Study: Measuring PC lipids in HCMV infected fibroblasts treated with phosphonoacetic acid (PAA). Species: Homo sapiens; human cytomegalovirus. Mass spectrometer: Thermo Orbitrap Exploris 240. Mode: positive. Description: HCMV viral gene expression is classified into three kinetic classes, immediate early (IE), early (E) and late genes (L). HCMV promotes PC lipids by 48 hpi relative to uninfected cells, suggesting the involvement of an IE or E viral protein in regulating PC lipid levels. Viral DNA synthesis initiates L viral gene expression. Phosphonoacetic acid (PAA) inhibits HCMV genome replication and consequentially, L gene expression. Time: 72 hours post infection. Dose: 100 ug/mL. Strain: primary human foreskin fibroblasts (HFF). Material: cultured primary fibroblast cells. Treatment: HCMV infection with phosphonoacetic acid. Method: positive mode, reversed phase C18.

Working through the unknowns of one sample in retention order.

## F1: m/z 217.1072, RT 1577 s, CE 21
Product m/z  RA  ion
217.106  100.0  C10H17O5+ precursor
173.081  23.8  C8H13O4+ (C2H4O lost)
155.070  17.4  C8H11O3+ (C2H6O2 lost)
111.044  7.4  C6H7O2+
121.144  6.3
150.907  6.0
162.049  5.8
Annotation?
Best ion formula, uncertain: C10H17O5+. This scan alone may not settle the call.
Chance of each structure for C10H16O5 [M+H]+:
- CC1OC2OC(C)C3OC(C)OC3C2O1 (11%)
- none of these (89%)

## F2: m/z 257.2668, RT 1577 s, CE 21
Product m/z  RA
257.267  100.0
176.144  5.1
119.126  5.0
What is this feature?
Best ion formula, uncertain: C16H34NO+. What was isolated is the M+1 isotope of that ion.

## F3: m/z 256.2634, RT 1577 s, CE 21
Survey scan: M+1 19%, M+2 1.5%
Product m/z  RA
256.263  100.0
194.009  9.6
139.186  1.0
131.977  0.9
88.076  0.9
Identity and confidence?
Best ion formula, uncertain: C16H34NO+.

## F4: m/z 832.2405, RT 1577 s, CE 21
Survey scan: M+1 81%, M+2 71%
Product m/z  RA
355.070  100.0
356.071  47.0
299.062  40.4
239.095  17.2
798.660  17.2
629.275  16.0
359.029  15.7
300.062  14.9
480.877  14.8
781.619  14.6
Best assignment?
Likely siloxane background ion.

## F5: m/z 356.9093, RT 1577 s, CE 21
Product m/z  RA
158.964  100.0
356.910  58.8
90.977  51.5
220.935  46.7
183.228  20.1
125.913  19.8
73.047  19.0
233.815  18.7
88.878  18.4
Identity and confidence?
Likely inorganic or metal-containing ion. This scan alone may not settle the call.

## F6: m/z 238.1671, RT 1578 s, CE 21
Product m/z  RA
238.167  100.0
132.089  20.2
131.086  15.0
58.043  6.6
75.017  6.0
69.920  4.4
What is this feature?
Ion formula C18H21+; adduct and structure open. What was isolated is the M+1 isotope of that ion.

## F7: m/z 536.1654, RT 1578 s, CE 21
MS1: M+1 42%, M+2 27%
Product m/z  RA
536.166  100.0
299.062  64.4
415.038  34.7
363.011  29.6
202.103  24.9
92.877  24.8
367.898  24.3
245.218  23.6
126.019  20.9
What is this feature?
Likely siloxane background ion. This scan alone may not settle the call.

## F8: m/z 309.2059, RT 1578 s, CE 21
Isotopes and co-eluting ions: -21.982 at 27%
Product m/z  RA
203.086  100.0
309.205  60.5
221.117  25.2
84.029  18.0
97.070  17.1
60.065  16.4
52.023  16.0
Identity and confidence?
Ion formula C18H29O4+; adduct and structure open. This scan alone may not settle the call. Some main peaks are unassigned, so the spectrum may be mixed.

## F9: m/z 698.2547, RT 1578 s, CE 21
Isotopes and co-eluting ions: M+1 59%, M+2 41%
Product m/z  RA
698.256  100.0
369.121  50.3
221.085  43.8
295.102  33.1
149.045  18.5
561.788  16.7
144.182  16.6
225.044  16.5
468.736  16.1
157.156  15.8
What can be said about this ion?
Likely siloxane background ion. This scan alone may not settle the call.

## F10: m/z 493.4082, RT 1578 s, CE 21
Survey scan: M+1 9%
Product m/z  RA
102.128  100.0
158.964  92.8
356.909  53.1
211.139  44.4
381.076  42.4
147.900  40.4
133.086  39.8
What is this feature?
Best ion formula, uncertain: C30H54NO4+. What was isolated is the M+1 isotope of that ion.

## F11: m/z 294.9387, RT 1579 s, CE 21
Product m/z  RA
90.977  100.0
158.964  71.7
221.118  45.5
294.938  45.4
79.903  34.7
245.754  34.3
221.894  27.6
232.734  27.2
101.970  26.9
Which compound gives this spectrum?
Likely salt cluster ion: C4O4F6Na3+.

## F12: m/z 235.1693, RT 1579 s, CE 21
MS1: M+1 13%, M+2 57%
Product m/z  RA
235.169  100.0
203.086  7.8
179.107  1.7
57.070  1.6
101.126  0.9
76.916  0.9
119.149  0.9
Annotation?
Best ion formula, uncertain: C15H23O2+.

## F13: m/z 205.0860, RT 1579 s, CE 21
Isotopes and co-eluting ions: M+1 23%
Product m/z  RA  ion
149.023  100.0  C8H5O3+ (C4H8 lost)
205.087  26.8  C12H13O3+ precursor
178.193  17.9
123.962  17.1
70.060  16.5
111.935  16.3
Annotation?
Best ion formula, uncertain: C12H13O3+.
Chance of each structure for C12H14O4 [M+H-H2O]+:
- Monobutyl phthalate, CCCCOC(=O)c1ccccc1C(=O)O (11%)
- none of these (89%)

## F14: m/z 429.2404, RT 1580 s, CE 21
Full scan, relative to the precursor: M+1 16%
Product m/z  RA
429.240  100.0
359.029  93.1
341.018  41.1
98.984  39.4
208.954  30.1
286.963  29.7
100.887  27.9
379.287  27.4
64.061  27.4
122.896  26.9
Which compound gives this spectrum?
Likely siloxane background ion. This scan alone may not settle the call.

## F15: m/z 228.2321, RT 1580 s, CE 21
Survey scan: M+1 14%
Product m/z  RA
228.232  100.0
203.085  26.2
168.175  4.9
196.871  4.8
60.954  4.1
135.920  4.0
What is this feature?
Best ion formula, uncertain: C14H30NO+. This scan alone may not settle the call.

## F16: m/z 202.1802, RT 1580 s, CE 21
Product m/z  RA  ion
184.170  100.0  C11H22NO+ (H2O lost)
202.180  88.8  C11H24NO2+ precursor
170.154  50.4  C10H20NO+ (CH4O lost)
200.063  37.0
94.939  15.2
45.992  14.9
181.964  14.3
132.832  13.4
115.062  13.0
59.907  12.4
What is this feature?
C11H24NO2+; most likely C11H23NO2 as [M+H]+. No structure assigned.
Chance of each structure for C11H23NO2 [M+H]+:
- 11-aminoundecanoicacid, NCCCCCCCCCCC(=O)O (14%)
- none of these (86%)

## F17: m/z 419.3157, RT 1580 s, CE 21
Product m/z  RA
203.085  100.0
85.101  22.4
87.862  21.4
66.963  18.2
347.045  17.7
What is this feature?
Best ion formula, uncertain: C26H43O4+.

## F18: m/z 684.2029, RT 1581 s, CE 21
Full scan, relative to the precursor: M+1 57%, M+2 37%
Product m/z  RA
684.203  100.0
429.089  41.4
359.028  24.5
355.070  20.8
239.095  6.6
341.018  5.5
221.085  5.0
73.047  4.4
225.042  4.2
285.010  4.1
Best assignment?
Likely siloxane background ion.

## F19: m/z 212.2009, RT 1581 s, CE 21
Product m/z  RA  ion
212.201  100.0  C13H26NO+ precursor
140.143  29.0  C9H18N+ (C4H8O lost)
112.112  4.8  C7H14N+
Which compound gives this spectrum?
Ion formula C13H26NO+; adduct and structure open. This scan alone may not settle the call.

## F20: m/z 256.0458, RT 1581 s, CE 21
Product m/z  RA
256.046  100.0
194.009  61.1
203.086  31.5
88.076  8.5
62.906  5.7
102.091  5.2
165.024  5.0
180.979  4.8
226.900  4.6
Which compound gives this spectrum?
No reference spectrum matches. No confident formula. The spectrum may be mixed.

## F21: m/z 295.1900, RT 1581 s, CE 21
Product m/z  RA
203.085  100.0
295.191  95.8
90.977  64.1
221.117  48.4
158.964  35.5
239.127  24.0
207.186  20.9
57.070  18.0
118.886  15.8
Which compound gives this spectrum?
Best ion formula, uncertain: C17H27O4+. This scan alone may not settle the call. Some main peaks are unassigned, so the spectrum may be mixed. The spectrum may be mixed.

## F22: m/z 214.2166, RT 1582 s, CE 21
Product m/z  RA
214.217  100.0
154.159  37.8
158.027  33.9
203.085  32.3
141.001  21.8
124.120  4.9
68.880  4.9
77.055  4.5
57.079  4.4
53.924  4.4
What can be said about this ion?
Ion formula C13H28NO+; adduct and structure open. This scan alone may not settle the call. The spectrum may be mixed.

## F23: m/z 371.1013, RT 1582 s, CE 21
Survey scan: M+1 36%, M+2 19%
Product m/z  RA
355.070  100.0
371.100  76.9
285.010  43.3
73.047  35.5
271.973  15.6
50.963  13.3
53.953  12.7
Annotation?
Likely siloxane background ion.

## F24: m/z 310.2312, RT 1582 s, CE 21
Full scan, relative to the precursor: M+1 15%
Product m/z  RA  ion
310.231  100.0  C17H32N3S+ precursor
207.185  46.6  C13H23N2+
125.107  36.1  C7H13N2+
174.059  7.7
231.287  6.6
86.878  6.4
107.115  6.3
69.003  6.3
What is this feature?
Tentatively N,N'-dicyclohexylthiomorpholine-4-carboximidamide, C1CCC(N=C(NC2CCCCC2)N2CCSCC2)CC1 (C17H31N3S, [M+H]+). This scan alone may not settle the call.
Chance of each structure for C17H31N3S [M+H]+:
- N,N'-dicyclohexylthiomorpholine-4-carboximidamide, C1CCC(N=C(NC2CCCCC2)N2CCSCC2)CC1 (52%)
- none of these (48%)

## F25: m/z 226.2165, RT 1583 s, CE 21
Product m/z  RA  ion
226.217  100.0  C14H28NO+ precursor
154.159  20.9  C10H20N+ (C4H8O lost)
140.144  8.6  C9H18N+ (C5H10O lost)
126.128  7.7  C8H16N+
86.903  6.5
Which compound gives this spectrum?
C14H28NO+; most likely C14H27NO as [M+H]+. No structure assigned. The spectrum may be mixed.

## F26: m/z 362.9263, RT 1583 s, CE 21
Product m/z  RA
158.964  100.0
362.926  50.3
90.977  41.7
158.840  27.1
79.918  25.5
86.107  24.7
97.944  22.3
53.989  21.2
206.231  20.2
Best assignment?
Likely inorganic or metal-containing ion.

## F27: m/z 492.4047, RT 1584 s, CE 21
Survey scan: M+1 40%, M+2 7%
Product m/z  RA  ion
102.128  100.0  C6H16N+
158.964  12.8
492.407  11.3  C30H54NO4+ precursor
62.921  5.2
423.039  5.0
87.920  3.9
258.003  3.9
What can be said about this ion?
Tentatively CCCCCCNC(=O)CCC(C)C1CCC2C3C(O)CC4CC(O)CCC4(C)C3CC(O)C12C or a related isomer (C30H53NO4, [M+H]+). This scan alone may not settle the call.
Chance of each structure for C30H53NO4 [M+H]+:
- CCCCCCNC(=O)CCC(C)C1CCC2C3C(O)CC4CC(O)CCC4(C)C3CC(O)C12C (36%)
- CCCCCCNC(=O)CCC(C)C1CCC2C3C(O)C(O)C4CC(O)CCC4(C)C3CCC12C (in silico) (5%)
- none of these (59%)

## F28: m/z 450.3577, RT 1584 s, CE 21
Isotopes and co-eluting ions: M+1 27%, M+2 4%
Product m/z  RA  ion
60.081  100.0  C3H10N+
450.357  11.9  C27H48NO4+ precursor
54.907  6.0
313.384  5.5
52.895  5.4
102.020  5.3
422.739  4.9
82.983  4.4
289.914  4.4
62.905  4.3
Which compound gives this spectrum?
Ion formula C27H48NO4+; adduct and structure open. This scan alone may not settle the call.

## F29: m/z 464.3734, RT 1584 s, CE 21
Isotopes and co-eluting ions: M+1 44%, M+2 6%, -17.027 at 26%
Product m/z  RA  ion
74.096  100.0  C4H12N+
464.377  11.1  C28H50NO4+ precursor
93.987  7.7
274.246  7.6
89.068  7.3
What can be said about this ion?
Best ion formula, uncertain: C28H50NO4+. This scan alone may not settle the call.

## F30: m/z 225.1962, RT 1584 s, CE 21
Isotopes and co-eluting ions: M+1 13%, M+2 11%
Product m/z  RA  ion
225.196  100.0  C13H25N2O+ precursor
203.085  6.9
100.112  5.7  C6H14N+
102.128  3.2  C6H16N+
154.159  1.5  C10H20N+ (C3H5NO lost)
200.152  0.9
134.854  0.9
58.081  0.9
Identity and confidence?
Best ion formula, uncertain: C13H25N2O+.
Chance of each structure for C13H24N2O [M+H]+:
- Dicyclohexylurea, O=C(NC1CCCCC1)NC1CCCCC1 (20%)
- none of these (80%)
